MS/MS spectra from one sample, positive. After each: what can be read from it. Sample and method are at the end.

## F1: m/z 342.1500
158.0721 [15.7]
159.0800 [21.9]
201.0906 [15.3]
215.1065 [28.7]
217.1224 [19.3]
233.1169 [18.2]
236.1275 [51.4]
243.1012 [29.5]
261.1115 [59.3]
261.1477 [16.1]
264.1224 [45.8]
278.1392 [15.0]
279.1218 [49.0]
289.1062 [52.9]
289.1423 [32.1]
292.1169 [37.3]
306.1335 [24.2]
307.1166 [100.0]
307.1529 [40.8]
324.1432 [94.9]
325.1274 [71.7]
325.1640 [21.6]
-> Probably not a sample metabolite as such: calcium adduct ion, CaC11H30N2O5S+. Confidence 0.57. RT 4.2 min.

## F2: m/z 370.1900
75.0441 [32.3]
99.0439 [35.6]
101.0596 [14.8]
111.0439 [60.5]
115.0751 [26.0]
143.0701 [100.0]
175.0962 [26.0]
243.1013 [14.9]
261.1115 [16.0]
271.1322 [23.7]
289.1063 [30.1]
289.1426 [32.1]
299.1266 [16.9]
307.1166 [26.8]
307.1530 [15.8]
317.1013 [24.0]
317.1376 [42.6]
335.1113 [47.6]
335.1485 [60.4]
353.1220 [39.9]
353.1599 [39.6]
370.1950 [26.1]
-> Low-mass fragments fit 143.0701 C7H11O3+, 115.0751 C6H11O2+, 111.0439 C6H7O2+, 101.0596 C5H9O2+, 99.0439 C5H7O2+, 75.0441 C3H7O2+. RT 4.2 min.

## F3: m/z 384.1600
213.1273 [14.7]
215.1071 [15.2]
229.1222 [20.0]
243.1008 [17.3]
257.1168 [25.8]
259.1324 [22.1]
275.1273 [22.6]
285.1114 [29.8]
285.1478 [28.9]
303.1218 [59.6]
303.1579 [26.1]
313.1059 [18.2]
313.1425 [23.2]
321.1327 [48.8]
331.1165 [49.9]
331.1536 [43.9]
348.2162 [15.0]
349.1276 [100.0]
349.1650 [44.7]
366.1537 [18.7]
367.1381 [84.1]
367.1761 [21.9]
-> Probably not a sample metabolite as such: calcium adduct ion, CaC13H32N2O6S+. Confidence 0.72. RT 4.3 min.
